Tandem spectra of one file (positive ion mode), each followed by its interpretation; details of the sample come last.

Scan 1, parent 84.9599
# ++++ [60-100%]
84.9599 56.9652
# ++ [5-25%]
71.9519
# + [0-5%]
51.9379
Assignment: Reads as inorganic or metal-containing ion. A better scan would help confirm this. Confidence 0.78. Eluted at 11.6 min. Energy setting: 30.

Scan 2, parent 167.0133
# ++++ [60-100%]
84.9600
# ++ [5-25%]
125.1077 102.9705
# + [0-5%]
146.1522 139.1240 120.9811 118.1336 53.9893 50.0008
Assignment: Reads as inorganic or metal-containing ion. Confidence 0.80. Eluted at 11.6 min. Energy setting: 30.

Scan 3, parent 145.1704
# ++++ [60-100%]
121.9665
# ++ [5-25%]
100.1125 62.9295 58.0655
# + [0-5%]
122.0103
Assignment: Ion C8H21N2+, likely [M+H]+ of C8H20N2; structure open. Some main peaks are unassigned, so the spectrum may be mixed. The spectrum may be mixed. Eluted at 11.6 min. Energy setting: 30.

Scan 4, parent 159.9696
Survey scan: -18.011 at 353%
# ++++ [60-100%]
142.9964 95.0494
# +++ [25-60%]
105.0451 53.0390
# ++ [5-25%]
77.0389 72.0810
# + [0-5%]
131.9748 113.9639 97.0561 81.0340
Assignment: No formula scored well. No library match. Eluted at 11.6 min. Energy setting: 30.

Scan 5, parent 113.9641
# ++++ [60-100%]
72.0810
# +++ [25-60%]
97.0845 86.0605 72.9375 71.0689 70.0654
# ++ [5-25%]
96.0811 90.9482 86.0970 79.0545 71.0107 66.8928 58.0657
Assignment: No formula scored well. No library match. The spectrum may be mixed. Eluted at 11.6 min. Energy setting: 30.

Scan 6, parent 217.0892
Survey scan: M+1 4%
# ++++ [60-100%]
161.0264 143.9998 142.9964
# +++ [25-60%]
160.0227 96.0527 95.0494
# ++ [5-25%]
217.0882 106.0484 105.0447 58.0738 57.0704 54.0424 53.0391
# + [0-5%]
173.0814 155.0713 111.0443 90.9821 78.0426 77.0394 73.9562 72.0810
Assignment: Reads as magnesium adduct ion (MgC4H16N3O4Na+). Confidence 0.55. Eluted at 11.6 min. Energy setting: 30.

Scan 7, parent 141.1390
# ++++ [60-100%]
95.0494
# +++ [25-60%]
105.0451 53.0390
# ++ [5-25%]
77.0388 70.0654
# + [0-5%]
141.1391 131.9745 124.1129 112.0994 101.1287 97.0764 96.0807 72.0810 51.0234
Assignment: Ion C8H17N2+, likely [M+H]+ of C8H16N2; structure open. Some main peaks are unassigned, so the spectrum may be mixed. The spectrum may be mixed. Eluted at 11.6 min. Energy setting: 30.

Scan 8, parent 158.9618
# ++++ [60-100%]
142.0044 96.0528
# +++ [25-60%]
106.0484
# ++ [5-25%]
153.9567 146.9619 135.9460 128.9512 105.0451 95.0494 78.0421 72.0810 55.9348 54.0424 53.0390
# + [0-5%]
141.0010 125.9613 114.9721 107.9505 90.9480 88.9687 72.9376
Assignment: No formula scored well. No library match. The spectrum may be mixed. Eluted at 11.6 min. Energy setting: 30.

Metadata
Acquired on: Thermo Q Exactive Plus Orbitrap
Run details: method: HILIC, positive mode; run type: pooled QC; material: Jejunum
Study: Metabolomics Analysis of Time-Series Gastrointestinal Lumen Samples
